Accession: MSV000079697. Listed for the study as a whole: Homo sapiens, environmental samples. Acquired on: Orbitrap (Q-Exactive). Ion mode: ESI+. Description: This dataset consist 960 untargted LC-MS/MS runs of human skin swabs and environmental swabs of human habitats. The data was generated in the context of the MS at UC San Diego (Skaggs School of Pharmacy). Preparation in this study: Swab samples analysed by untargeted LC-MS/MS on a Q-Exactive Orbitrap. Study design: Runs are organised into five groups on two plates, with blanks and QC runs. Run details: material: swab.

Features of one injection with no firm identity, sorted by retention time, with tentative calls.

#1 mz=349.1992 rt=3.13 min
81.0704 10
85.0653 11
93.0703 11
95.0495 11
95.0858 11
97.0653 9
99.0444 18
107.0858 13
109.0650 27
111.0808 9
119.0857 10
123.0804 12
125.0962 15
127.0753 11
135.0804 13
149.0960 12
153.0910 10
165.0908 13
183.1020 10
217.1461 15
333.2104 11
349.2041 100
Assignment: Low-mass fragments fit 127.0753 C7H11O2+, 119.0857 C9H11+, 111.0808 C7H11O+, 109.0650 C7H9O+, 107.0858 C8H11+, 99.0444 C5H7O2+, 97.0653 C6H9O+, 95.0858 C7H11+, 95.0495 C6H7O+, 93.0703 C7H9+, 85.0653 C5H9O+, 81.0704 C6H9+. Formula candidates: C20H29O5+ (score 0.17, explains 90%). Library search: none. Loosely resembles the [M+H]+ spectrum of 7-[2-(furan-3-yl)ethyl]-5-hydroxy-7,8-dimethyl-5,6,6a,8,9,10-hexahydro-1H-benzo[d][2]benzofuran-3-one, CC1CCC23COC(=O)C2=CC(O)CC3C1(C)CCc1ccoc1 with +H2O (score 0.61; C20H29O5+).

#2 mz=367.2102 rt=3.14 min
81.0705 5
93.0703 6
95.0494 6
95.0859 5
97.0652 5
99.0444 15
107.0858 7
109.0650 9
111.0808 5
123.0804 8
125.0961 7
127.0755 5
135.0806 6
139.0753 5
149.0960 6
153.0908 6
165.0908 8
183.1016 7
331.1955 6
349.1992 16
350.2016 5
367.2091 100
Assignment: Tentative composition C18H32NaO6+.
Annotated peaks: 81.0705 C6H9+; 93.0703 C7H9+; 95.0494 C6H7O+; 95.0859 C7H11+; 97.0652 C6H9O+; 99.0444 C5H7O2+; 107.0858 C8H11+; 109.0650 C7H9O+; 111.0808 C7H11O+; 127.0755 C7H11O2+; 139.0753 C8H11O2+; 165.0908 C10H13O2+; 183.1016 C10H15O3+ (C8H17NaO3 lost); 349.1992 C18H30NaO5+ (H2O lost); 367.2091 C18H32NaO6+ precursor

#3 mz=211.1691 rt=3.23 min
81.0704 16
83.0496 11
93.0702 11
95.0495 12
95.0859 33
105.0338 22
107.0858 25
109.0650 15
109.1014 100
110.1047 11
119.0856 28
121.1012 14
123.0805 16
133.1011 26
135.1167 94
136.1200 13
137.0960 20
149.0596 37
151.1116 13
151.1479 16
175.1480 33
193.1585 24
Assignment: C13H23O2+; most likely C13H22O2 as [M+H]+. No structure assigned.
Annotated peaks: 81.0704 C6H9+ (C7H14O2 lost); 83.0496 C5H7O+ (C8H16O lost); 93.0702 C7H9+ (C6H14O2 lost); 95.0495 C6H7O+ (C7H16O lost); 95.0859 C7H11+ (C6H12O2 lost); 107.0858 C8H11+ (C5H12O2 lost); 109.0650 C7H9O+ (C6H14O lost); 109.1014 C8H13+ (C5H10O2 lost); 135.1167 C10H15+ (C3H8O2 lost); 137.0960 C9H13O+ (C4H10O lost); 151.1116 C10H15O+ (C3H8O lost); 151.1479 C11H19+ (C2H4O2 lost); 175.1480 C13H19+ (2 H2O lost); 193.1585 C13H21O+ (H2O lost)

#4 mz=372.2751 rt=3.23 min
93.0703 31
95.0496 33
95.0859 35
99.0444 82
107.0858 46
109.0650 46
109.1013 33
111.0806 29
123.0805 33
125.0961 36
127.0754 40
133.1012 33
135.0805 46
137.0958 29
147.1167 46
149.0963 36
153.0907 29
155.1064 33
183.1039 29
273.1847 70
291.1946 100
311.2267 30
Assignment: Tentative composition C20H38NO5+. A better scan would help confirm this.
Annotated peaks: 93.0703 C7H9+; 95.0496 C6H7O+; 95.0859 C7H11+; 99.0444 C5H7O2+; 107.0858 C8H11+; 109.0650 C7H9O+; 109.1013 C8H13+; 111.0806 C7H11O+; 127.0754 C7H11O2+; 137.0958 C9H13O+; 147.1167 C11H15+; 155.1064 C9H15O2+; 183.1039 C13H13N+•; 273.1847 C18H25O2+ (C2H13NO3 lost); 291.1946 C18H27O3+ (C2H11NO2 lost)

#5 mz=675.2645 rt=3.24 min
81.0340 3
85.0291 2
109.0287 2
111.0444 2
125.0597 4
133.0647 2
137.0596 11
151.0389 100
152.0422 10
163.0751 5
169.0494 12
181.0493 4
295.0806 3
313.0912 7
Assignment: Tentatively COc1cc(CC(CO)C(CO)Cc2ccc(OC3OC(COC(=O)c4ccc(O)c(OC)c4)C(O)C(O)C3O)c(OC)c2)ccc1O or a related isomer (C34H42O14, [M+H]+). Likely class: Lignan glycosides.
Ranked candidates for C34H42O14 [M+H]+: COc1cc(CC(CO)C(CO)Cc2ccc(OC3OC(COC(=O)c4ccc(O)c(OC)c4)C(O)C(O)C3O)c(OC)c2)ccc1O: 0.41; none of these: 0.59
Annotated peaks: 137.0596 C8H9O2+; 151.0389 C8H7O3+; 163.0751 C10H11O2+; 169.0494 C8H9O4+; 313.0912 C14H17O8+

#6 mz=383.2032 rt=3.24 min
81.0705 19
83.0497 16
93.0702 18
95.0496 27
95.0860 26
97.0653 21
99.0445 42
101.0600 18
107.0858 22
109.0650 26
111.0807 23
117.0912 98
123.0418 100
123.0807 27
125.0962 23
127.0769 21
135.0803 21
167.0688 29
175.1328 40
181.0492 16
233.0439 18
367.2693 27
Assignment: Low-mass fragments fit 117.0912 C6H13O2+, 111.0807 C7H11O+, 109.0650 C7H9O+, 107.0858 C8H11+, 101.0600 C5H9O2+, 99.0445 C5H7O2+, 97.0653 C6H9O+, 95.0860 C7H11+, 95.0496 C6H7O+, 93.0702 C7H9+, 83.0497 C5H7O+, 81.0705 C6H9+. Formula candidates: C18H32NaO7+ (score 0.23, explains 82%). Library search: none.

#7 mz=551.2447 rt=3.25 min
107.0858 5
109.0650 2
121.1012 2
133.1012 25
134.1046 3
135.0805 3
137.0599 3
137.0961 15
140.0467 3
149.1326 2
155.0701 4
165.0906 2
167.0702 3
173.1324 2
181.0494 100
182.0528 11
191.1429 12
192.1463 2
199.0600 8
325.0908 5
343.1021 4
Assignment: Formula candidates: C23H39N2O13+ (score 0.55, explains 96%). Under C23H39N2O13+: assigned ions: 199.0600 C9H11O5+, 191.1429 C13H19O+, 181.0494 C9H9O4+, 155.0701 C8H11O3+, 137.0961 C9H13O+, 107.0858 C8H11+. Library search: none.

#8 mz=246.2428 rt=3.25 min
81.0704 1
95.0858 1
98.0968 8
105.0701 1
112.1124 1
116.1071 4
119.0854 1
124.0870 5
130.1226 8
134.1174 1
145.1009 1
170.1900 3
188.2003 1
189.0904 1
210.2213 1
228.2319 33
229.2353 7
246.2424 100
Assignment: [M+H]+ of C14H31NO2, probably 1-[2-hydroxypropyl(octyl)amino]propan-2-ol, CCCCCCCCN(CC(C)O)CC(C)O. Likely class: Organonitrogen compounds.
Ranked candidates for C14H31NO2 [M+H]+: 1-[2-hydroxypropyl(octyl)amino]propan-2-ol, CCCCCCCCN(CC(C)O)CC(C)O: 0.72; none of these: 0.28
Annotated peaks: 98.0968 C6H12N+ (C8H20O2 lost); 116.1071 C6H14NO+ (C8H18O lost); 130.1226 C7H16NO+ (C7H16O lost); 170.1900 C11H24N+ (C3H8O2 lost); 228.2319 C14H30NO+ (H2O lost); 246.2424 C14H32NO2+ precursor

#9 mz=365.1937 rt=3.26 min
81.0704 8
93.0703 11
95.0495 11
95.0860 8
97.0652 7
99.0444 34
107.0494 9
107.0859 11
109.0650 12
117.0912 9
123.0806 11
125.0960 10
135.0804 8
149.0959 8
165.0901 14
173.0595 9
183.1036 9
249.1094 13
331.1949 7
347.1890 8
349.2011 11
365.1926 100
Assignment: C18H30NaO6+; most likely C18H30O6 as [M+Na]+. No structure assigned. Another ion of the same compound would help confirm this.
Annotated peaks: 81.0704 C6H9+; 93.0703 C7H9+; 95.0495 C6H7O+; 95.0860 C7H11+; 97.0652 C6H9O+; 99.0444 C5H7O2+; 107.0494 C7H7O+; 107.0859 C8H11+; 109.0650 C7H9O+; 117.0912 C6H13O2+; 173.0595 C11H9O2+ (C7H21NaO4 lost); 249.1094 C12H18NaO4+ (C6H12O2 lost); 365.1926 C18H30NaO6+ precursor

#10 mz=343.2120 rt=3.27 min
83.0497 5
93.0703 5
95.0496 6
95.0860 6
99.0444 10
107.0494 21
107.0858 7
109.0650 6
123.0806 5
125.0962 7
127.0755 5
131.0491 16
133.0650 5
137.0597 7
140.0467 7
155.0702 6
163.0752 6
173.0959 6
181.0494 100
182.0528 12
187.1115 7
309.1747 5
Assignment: Tentative composition C18H31O6+. A better scan would help confirm this.
Annotated peaks: 83.0497 C5H7O+; 93.0703 C7H9+; 95.0496 C6H7O+; 95.0860 C7H11+; 99.0444 C5H7O2+; 107.0494 C7H7O+; 107.0858 C8H11+; 109.0650 C7H9O+; 127.0755 C7H11O2+; 131.0491 C9H7O+; 133.0650 C9H9O+; 137.0597 C8H9O2+; 155.0702 C8H11O3+ (C10H20O3 lost); 163.0752 C10H11O2+ (C8H20O4 lost); 173.0959 C12H13O+ (C6H18O5 lost); 181.0494 C9H9O4+ (C9H22O2 lost); 187.1115 C13H15O+ (C5H16O5 lost)

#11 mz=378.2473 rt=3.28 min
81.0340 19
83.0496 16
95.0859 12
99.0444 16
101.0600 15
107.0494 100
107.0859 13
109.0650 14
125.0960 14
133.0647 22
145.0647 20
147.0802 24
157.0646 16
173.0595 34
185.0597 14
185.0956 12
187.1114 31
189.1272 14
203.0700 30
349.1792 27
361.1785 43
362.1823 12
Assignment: C18H36NO7+; most likely C18H32O7 as [M+NH4]+. No structure assigned. A better scan would help confirm this.
Annotated peaks: 81.0340 C5H5O+; 83.0496 C5H7O+; 95.0859 C7H11+; 99.0444 C5H7O2+; 101.0600 C5H9O2+; 107.0494 C7H7O+; 107.0859 C8H11+; 109.0650 C7H9O+; 133.0647 C9H9O+; 145.0647 C10H9O+; 147.0802 C10H11O+; 157.0646 C11H9O+; 173.0595 C11H9O2+; 185.0597 C12H9O2+ (C6H27NO5 lost); 185.0956 C13H13O+ (C5H23NO6 lost); 187.1114 C13H15O+ (C5H21NO6 lost); 189.1272 C13H17O+ (C5H19NO6 lost); 203.0700 C12H11O3+ (C6H25NO4 lost)

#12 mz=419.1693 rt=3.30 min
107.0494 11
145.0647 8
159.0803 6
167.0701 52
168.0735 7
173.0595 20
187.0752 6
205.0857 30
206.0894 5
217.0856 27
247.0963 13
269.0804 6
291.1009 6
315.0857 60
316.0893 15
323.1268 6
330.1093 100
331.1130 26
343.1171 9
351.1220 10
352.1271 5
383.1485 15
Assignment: [M+H]+ of C22H26O8; probably syringaresinol, COc1cc(C2OCC3C(c4cc(OC)c(O)c(OC)c4)OCC23)cc(OC)c1O or a near isomer.
Ranked candidates for C22H26O8 [M+H]+: syringaresinol, COc1cc(C2OCC3C(c4cc(OC)c(O)c(OC)c4)OCC23)cc(OC)c1O: 0.33; none of these: 0.67
Annotated peaks: 107.0494 C7H7O+; 145.0647 C10H9O+; 159.0803 C11H11O+; 167.0701 C9H11O3+; 173.0595 C11H9O2+; 187.0752 C12H11O2+; 205.0857 C12H13O3+; 217.0856 C13H13O3+; 247.0963 C14H15O4+ (C8H12O4 lost); 269.0804 C16H13O4+ (C6H14O4 lost); 291.1009 C19H15O3+ (C3H12O5 lost); 315.0857 C17H15O6+ (C5H12O2 lost); 323.1268 C20H19O4+ (C2H8O4 lost); 330.1093 C18H18O6+•; 343.1171 C19H19O6+ (C3H8O2 lost); 351.1220 C21H19O5+ (CH8O3 lost); 383.1485 C22H23O6+ (2 H2O lost)

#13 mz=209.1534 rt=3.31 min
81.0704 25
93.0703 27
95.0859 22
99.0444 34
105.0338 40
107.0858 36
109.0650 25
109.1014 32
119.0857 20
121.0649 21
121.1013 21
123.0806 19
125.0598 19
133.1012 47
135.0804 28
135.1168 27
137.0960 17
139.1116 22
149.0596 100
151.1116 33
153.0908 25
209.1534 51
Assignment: Ion formula C13H21O2+; adduct and structure open.
Annotated peaks: 81.0704 C6H9+ (C7H12O2 lost); 93.0703 C7H9+ (C6H12O2 lost); 95.0859 C7H11+ (C6H10O2 lost); 99.0444 C5H7O2+ (C8H14 lost); 105.0338 C7H5O+ (C6H16O lost); 107.0858 C8H11+ (C5H10O2 lost); 109.0650 C7H9O+ (C6H12O lost); 109.1014 C8H13+ (C5H8O2 lost); 119.0857 C9H11+ (C4H10O2 lost); 121.0649 C8H9O+ (C5H12O lost); 125.0598 C7H9O2+ (C6H12 lost); 135.1168 C10H15+ (C3H6O2 lost); 137.0960 C9H13O+ (C4H8O lost); 139.1116 C9H15O+ (C4H6O lost); 151.1116 C10H15O+ (C3H6O lost); 209.1534 C13H21O2+ precursor

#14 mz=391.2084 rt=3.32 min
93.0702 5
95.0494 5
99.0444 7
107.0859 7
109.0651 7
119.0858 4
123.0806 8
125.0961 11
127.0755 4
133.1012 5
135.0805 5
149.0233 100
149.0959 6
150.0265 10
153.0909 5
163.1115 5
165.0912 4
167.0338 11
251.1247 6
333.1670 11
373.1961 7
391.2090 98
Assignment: Tentative composition C20H32NaO6+. A better scan would help confirm this.
Annotated peaks: 93.0702 C7H9+; 95.0494 C6H7O+; 99.0444 C5H7O2+; 107.0859 C8H11+; 109.0651 C7H9O+; 119.0858 C9H11+; 127.0755 C7H11O2+; 149.0233 C8H5O3+; 163.1115 C11H15O+; 165.0912 C10H13O2+; 167.0338 C8H7O4+; 251.1247 C12H20NaO4+ (C8H12O2 lost); 333.1670 C17H26NaO5+ (C3H6O lost); 391.2090 C20H32NaO6+ precursor

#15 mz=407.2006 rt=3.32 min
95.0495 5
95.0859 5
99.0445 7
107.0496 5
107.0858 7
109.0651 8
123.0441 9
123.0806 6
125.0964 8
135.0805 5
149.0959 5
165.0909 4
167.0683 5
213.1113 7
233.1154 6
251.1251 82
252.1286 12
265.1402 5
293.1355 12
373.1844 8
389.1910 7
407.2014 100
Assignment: Low-mass fragments fit 123.0441 C7H7O2+, 109.0651 C7H9O+, 107.0858 C8H11+, 107.0496 C7H7O+, 99.0445 C5H7O2+, 95.0859 C7H11+, 95.0495 C6H7O+. Formula: undetermined. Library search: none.

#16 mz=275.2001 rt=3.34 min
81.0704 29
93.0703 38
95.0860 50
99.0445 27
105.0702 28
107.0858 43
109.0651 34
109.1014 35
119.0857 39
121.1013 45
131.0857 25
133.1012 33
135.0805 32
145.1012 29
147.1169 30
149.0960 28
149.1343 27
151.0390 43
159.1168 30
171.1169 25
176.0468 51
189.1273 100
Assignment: Low-mass fragments fit 171.1169 C13H15+, 159.1168 C12H15+, 147.1169 C11H15+, 145.1012 C11H13+, 131.0857 C10H11+, 119.0857 C9H11+, 109.1014 C8H13+, 109.0651 C7H9O+, 107.0858 C8H11+, 105.0702 C8H9+, 99.0445 C5H7O2+, 95.0860 C7H11+, 93.0703 C7H9+, 81.0704 C6H9+. Formula: undetermined. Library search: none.

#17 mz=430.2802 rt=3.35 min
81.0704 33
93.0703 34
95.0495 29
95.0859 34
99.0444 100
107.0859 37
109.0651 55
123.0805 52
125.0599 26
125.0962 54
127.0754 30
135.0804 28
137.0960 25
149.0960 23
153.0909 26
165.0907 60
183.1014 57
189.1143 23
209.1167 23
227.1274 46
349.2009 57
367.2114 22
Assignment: Ion formula C22H40NO7+; adduct and structure open. A better scan would help confirm this.
Annotated peaks: 81.0704 C6H9+; 93.0703 C7H9+; 95.0495 C6H7O+; 95.0859 C7H11+; 99.0444 C5H7O2+; 107.0859 C8H11+; 109.0651 C7H9O+; 125.0599 C7H9O2+; 127.0754 C7H11O2+; 137.0960 C9H13O+; 165.0907 C10H13O2+; 183.1014 C10H15O3+; 189.1143 C12H15NO+•; 209.1167 C12H17O3+; 227.1274 C12H19O4+; 349.2009 C20H29O5+ (C2H11NO2 lost); 367.2114 C20H31O6+ (C2H9NO lost)

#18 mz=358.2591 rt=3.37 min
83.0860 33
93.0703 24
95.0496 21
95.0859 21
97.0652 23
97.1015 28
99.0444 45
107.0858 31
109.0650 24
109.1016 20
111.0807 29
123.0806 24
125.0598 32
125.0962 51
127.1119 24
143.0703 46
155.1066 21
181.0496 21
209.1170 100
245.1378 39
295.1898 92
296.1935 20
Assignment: Tentative composition C19H36NO5+. A better scan would help confirm this.
Annotated peaks: 83.0860 C6H11+; 93.0703 C7H9+; 95.0496 C6H7O+; 95.0859 C7H11+; 97.0652 C6H9O+; 97.1015 C7H13+; 99.0444 C5H7O2+; 107.0858 C8H11+; 109.0650 C7H9O+; 109.1016 C8H13+; 111.0807 C7H11O+; 125.0598 C7H9O2+; 127.1119 C8H15O+; 143.0703 C7H11O3+; 155.1066 C9H15O2+; 181.0496 C9H9O4+ (C10H27NO lost); 245.1378 C12H21O5+ (C7H15N lost); 295.1898 C17H27O4+ (C2H9NO lost)

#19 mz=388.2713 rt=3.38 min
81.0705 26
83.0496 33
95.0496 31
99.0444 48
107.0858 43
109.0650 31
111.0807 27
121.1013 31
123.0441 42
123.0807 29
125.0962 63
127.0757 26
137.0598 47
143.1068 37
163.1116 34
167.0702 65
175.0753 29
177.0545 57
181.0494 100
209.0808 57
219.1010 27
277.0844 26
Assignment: Low-mass fragments fit 143.1068 C8H15O2+, 127.0757 C7H11O2+, 123.0441 C7H7O2+, 111.0807 C7H11O+, 109.0650 C7H9O+, 107.0858 C8H11+, 99.0444 C5H7O2+, 95.0496 C6H7O+, 83.0496 C5H7O+, 81.0705 C6H9+. Formula: undetermined. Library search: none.

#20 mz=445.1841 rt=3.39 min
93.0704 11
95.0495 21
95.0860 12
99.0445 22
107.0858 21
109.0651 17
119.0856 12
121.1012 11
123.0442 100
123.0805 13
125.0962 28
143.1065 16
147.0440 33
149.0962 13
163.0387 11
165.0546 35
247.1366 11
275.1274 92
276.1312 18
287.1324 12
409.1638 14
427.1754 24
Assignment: Mass differences fit H2O to 427.1754, 2 H2O to 409.1638. Formula candidates: C24H29O8+ (score 0.84, explains 92%); C18H30N4O7P+ (score 0.12, explains 96%). Under C24H29O8+: main product ions: 427.1754 C24H27O7+, 409.1638 C24H25O6+, 275.1274 C16H19O4+, 165.0546 C9H9O3+, 163.0387 C9H7O3+, 147.0440 C9H7O2+, 143.1065 C8H15O2+, 123.0442 C7H7O2+, 119.0856 C9H11+, 109.0651 C7H9O+, 107.0858 C8H11+, 99.0445 C5H7O2+, 95.0860 C7H11+, 95.0495 C6H7O+, 93.0704 C7H9+. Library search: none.

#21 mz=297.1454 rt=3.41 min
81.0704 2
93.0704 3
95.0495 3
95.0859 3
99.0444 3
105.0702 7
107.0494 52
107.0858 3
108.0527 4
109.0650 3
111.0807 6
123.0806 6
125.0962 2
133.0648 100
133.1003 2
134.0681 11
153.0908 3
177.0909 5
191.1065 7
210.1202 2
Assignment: Low-mass fragments fit 111.0807 C7H11O+, 107.0494 C7H7O+, 105.0702 C8H9+. Formula candidates: C12H26O6P+ (score 0.50, explains 84%). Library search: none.

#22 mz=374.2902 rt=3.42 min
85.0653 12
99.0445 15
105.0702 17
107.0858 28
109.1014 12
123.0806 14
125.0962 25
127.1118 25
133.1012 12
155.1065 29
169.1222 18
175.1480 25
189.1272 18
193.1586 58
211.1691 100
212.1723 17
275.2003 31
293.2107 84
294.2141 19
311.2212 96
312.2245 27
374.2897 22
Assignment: Tentative composition C20H40NO5+. A better scan would help confirm this.
Annotated peaks: 85.0653 C5H9O+; 99.0445 C5H7O2+; 105.0702 C8H9+; 107.0858 C8H11+; 109.1014 C8H13+; 127.1118 C8H15O+; 155.1065 C9H15O2+; 169.1222 C10H17O2+; 175.1480 C13H19+ (C7H21NO5 lost); 189.1272 C13H17O+ (C7H23NO4 lost); 193.1586 C13H21O+ (C7H19NO4 lost); 211.1691 C13H23O2+ (C7H17NO3 lost); 275.2003 C18H27O2+ (C2H13NO3 lost); 293.2107 C18H29O3+ (C2H11NO2 lost); 311.2212 C18H31O4+ (C2H9NO lost); 374.2897 C20H40NO5+ precursor
